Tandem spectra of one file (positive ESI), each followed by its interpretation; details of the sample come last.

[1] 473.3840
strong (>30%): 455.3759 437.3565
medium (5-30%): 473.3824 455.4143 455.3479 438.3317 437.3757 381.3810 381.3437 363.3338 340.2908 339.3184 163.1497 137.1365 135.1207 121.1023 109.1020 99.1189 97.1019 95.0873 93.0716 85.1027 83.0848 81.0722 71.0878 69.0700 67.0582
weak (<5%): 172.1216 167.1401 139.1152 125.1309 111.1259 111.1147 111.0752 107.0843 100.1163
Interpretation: Best ion formula, uncertain: C27H53O6+. This ion alone may not settle the call. It comes off at 542 s.

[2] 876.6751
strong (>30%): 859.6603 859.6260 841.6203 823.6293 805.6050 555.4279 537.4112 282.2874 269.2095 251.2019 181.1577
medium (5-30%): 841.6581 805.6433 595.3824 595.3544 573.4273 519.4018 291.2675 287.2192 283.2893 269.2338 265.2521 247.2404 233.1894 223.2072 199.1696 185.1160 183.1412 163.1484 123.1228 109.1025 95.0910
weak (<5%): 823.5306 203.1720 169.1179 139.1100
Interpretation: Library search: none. No formula scored well. Low-mass fragments fit 163.1484 C12H19+, 109.1025 C8H13+. It comes off at 538 s.

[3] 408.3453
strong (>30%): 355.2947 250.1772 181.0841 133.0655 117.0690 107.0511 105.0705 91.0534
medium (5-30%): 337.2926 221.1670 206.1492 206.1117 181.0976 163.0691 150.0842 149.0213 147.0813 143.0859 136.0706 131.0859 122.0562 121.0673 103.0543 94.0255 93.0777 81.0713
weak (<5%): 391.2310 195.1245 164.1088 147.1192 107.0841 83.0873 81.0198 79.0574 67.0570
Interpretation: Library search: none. No formula scored well. Low-mass fragments fit 143.0859 C11H11+, 131.0859 C10H11+, 105.0705 C8H9+, 103.0543 C8H7+, 81.0713 C6H9+. It comes off at 540 s.

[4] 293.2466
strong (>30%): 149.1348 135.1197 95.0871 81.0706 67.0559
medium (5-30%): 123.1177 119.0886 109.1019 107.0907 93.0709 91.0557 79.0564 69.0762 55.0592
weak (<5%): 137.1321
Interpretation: Best ion formula, uncertain: C19H33O2+. This ion alone may not settle the call. Much of the strong signal is not assigned to this ion. It comes off at 543 s.

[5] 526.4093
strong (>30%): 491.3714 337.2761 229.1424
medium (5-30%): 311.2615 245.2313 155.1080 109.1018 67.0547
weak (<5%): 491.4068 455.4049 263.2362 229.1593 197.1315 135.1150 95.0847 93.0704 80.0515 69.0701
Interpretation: Best ion formula, uncertain: C30H56NO6+. It comes off at 540 s.
Fragment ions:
491.3714 C30H51O5+ (loss of H2O + NH3)
337.2761 C21H37O3+ (loss of C9H19NO3)
229.1593 C16H21O+
229.1424 C12H21O4+
155.1080 C9H15O2+
109.1018 C8H13+
95.0847 C7H11+
93.0704 C7H9+
67.0547 C5H7+

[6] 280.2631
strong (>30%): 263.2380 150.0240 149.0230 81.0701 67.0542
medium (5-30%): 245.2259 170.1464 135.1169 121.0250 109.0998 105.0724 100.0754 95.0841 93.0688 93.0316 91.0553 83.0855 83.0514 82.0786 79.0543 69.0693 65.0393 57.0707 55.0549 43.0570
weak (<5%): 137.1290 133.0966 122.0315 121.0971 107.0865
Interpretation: Composition C18H34NO+; not identified further. (p = 0.98). It comes off at 541 s.
Fragment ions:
263.2380 C18H31O+ (loss of NH3)
245.2259 C18H29+ (loss of H2O + NH3)
135.1169 C10H15+ (loss of C8H19NO)
109.0998 C8H13+ (loss of C10H21NO)
100.0754 C5H10NO+ (loss of C13H24)
95.0841 C7H11+ (loss of C11H23NO)
93.0688 C7H9+ (loss of C11H25NO)
91.0553 C7H7+ (loss of C11H27NO)
83.0855 C6H11+ (loss of C12H23NO)
81.0701 C6H9+ (loss of C12H25NO)
79.0543 C6H7+
69.0693 C5H9+
67.0542 C5H7+
65.0393 C5H5+
57.0707 C4H9+
55.0549 C4H7+

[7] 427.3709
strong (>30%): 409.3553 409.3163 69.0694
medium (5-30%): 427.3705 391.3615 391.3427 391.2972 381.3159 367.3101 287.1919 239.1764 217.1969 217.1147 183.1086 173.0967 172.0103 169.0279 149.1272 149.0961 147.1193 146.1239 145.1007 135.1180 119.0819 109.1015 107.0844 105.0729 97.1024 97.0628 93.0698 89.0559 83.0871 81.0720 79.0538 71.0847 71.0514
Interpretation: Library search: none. No formula scored well. Low-mass fragments fit 149.1272 C6H17N2O2+, 135.1180 C10H15+, 109.1015 C8H13+, 97.1024 C7H13+, 93.0698 C7H9+, 71.0847 C5H11+, 69.0694 C5H9+. It comes off at 538 s.

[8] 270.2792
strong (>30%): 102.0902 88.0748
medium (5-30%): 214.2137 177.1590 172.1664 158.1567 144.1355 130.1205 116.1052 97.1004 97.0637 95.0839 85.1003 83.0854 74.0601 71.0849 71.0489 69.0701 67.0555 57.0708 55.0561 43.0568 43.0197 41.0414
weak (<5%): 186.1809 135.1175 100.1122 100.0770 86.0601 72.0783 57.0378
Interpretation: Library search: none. Tentative formulas, best first: C17H36NO+ 0.53. The first would be C17H35NO as [M+H]+. Assuming C17H36NO+: main product ions: 102.0902 C5H12NO+, 100.0770 C5H10NO+, 97.1004 C7H13+, 97.0637 C6H9O+, 95.0839 C7H11+, 88.0748 C4H10NO+, 85.1003 C6H13+, 83.0854 C6H11+, 74.0601 C3H8NO+, 71.0849 C5H11+, 71.0489 C4H7O+, 69.0701 C5H9+, 67.0555 C5H7+, 57.0708 C4H9+. It comes off at 542 s.

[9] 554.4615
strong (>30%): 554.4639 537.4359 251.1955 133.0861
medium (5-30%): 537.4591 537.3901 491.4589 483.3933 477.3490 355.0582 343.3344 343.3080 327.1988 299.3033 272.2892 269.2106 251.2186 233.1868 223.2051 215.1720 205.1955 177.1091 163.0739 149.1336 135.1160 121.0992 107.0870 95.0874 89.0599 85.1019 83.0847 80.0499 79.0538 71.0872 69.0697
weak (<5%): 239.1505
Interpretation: C29H64NO8+; most likely C29H60O8 as [M+NH4]+. No structure assigned. Class: Organooxygen compounds. This scan alone may not settle the call. (p = 0.91). It comes off at 541 s.
Structure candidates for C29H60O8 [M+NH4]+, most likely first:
0.46 CCCCCCCCCCCCCCCOCCOCCOCCOCCOCCOCCOCCO
0.05 CC(C)CCCC(C)CCCC(C)CCOCCOCCOCCOCCOCCOCCOCCO
0.49 other
Fragment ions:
554.4639 C29H64NO8+ precursor
537.4359 C29H61O8+ (loss of NH3)
327.1988 C14H31O8+
269.2106 C16H29O3+
239.1505 C10H23O6+
223.2051 C15H27O+
205.1955 C15H25+
163.0739 C10H11O2+
149.1336 C11H17+
135.1160 C10H15+
107.0870 C8H11+
85.1019 C6H13+
83.0847 C6H11+
79.0538 C6H7+
69.0697 C5H9+

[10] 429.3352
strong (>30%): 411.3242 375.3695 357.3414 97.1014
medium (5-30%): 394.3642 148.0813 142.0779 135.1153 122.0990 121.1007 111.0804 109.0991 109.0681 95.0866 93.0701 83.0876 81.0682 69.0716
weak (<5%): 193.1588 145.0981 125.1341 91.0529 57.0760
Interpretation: Composition C28H45O3+; not identified further. It comes off at 542 s.

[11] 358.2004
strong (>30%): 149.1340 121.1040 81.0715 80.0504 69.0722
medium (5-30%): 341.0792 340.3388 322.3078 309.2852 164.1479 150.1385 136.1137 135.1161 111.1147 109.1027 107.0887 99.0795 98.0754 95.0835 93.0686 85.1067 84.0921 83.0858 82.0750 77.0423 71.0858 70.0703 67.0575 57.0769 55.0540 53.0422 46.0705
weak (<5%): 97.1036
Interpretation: Best ion formula, uncertain: C21H28NO4+. Much of the strong signal is not assigned to this ion. It comes off at 540 s.

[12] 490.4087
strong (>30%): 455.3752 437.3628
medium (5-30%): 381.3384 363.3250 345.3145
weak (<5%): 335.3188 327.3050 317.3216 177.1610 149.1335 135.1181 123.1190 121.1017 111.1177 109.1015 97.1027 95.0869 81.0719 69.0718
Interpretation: A weak lead: MG 24:1;O2, C27H52O6, [M+NH4]+. (p = 0.54). It comes off at 541 s.
Fragment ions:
455.3752 C27H51O5+ (loss of H2O + NH3)
437.3628 C27H49O4+ (loss of 2 H2O + NH3)
381.3384 C24H45O3+ (loss of C3H11NO3)
363.3250 C24H43O2+ (loss of C3H13NO4)
345.3145 C24H41O+ (loss of C3H15NO5)

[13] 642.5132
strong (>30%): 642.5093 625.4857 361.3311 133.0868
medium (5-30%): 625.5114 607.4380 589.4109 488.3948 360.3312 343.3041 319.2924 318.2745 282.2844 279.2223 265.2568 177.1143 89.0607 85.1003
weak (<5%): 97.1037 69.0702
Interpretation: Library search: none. No formula scored well. Losses from the precursor: NH3 to 625.4857. Low-mass fragments fit 89.0607 C4H9O2+, 85.1003 C6H13+. Often a marker: 89.0607 (polyethylene glycol unit); isomers are possible. It comes off at 537 s.

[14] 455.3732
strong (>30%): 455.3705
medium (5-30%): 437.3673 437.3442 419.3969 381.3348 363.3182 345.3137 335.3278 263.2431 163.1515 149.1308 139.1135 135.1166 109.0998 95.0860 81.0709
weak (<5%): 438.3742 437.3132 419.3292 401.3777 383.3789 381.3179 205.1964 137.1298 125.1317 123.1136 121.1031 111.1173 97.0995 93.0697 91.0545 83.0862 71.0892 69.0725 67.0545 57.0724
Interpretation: Best ion formula, uncertain: C27H51O5+. It comes off at 541 s.

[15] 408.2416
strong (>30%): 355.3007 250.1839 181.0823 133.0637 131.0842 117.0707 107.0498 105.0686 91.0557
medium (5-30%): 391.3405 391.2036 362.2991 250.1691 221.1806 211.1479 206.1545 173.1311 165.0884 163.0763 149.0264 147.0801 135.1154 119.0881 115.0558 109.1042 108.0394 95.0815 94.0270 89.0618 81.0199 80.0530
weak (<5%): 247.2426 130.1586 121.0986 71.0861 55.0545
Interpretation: Composition C22H34NO6+; not identified further. This scan alone may not settle the call. (p = 0.94). It comes off at 540 s.
Fragment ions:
247.2426 C18H31+ (loss of C4H3NO6)
211.1479 C16H19+ (loss of C6H15NO6)
206.1545 C13H20NO+
173.1311 C13H17+
163.0763 C10H11O2+
147.0801 C10H11O+
135.1154 C10H15+
133.0637 C9H9O+
131.0842 C10H11+
117.0707 C9H9+
107.0498 C7H7O+
105.0686 C8H9+
71.0861 C5H11+
55.0545 C4H7+

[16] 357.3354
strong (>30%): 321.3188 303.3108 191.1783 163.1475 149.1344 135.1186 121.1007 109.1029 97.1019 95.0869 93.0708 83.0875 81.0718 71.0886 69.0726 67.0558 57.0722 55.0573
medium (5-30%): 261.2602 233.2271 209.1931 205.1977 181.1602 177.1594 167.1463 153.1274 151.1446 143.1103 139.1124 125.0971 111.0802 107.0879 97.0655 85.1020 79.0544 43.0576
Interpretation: Composition C22H45O3+; not identified further. This scan alone may not settle the call. Much of the strong signal is not assigned to this ion. It comes off at 541 s.

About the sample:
Source given for the study: unidentified soil organisms
Instrument: TripleTOF 5600
Study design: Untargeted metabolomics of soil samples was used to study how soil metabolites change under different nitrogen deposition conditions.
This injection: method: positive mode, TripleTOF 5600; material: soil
Study: Nitrogen deposition soil samples
Accession: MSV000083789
